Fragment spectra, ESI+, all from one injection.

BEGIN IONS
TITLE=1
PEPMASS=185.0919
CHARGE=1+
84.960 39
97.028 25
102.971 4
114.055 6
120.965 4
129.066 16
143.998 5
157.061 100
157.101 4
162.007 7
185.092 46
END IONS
Neutral losses: C2H4 to 157.061. Small ions: 157.061 C6H9N2O3+, 129.066 C5H9N2O2+, 114.055 C5H8NO2+, 97.028 C5H5O2+. RT 4.4 min.

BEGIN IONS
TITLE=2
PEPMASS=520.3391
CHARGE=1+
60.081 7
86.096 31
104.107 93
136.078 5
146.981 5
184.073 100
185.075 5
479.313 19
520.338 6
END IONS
Tentatively the lipid LPC 18:2 (C26H50NO7P, [M+H]+). RT 6.1 min.
Peak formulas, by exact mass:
- 60.081 = C3H10N+
- 86.096 = C5H12N+
- 104.107 = C5H14NO+
- 184.073 = C5H15NO4P+
- 479.313 = C24H48O7P+ (loss of C2H3N)
- 520.338 = C26H51NO7P+ (precursor)

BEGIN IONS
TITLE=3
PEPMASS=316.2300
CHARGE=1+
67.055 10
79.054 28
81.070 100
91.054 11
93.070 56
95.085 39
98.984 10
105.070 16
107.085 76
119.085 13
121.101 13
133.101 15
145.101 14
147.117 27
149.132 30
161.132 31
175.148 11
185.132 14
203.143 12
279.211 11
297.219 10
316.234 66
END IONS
Ranked ion formulas (unconfirmed): C17H34NO2S+ (82% of fragment height). Small ions: 107.085 C8H11+, 105.070 C8H9+, 95.085 C7H11+, 93.070 C7H9+, 91.054 C7H7+, 81.070 C6H9+, 79.054 C6H7+, 67.055 C5H7+. RT 6.5 min.

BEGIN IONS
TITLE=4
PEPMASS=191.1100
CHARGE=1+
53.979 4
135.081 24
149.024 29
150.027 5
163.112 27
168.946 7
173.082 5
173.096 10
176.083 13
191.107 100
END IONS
Not annotated. RT 7.5 min.

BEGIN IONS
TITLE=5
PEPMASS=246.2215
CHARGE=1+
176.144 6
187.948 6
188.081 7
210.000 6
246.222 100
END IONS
Ion formula probably C17H28N+. RT 11.7 min.

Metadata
Species: Rattus norvegicus
Acquired on: Q Exactive
This injection: method: C18 reverse phase, positive mode, Q Exactive; setting: site NY; extract: 50% MeOH; material: cecum
Title: CMI - SEED - Cecum Metabolomics
Repository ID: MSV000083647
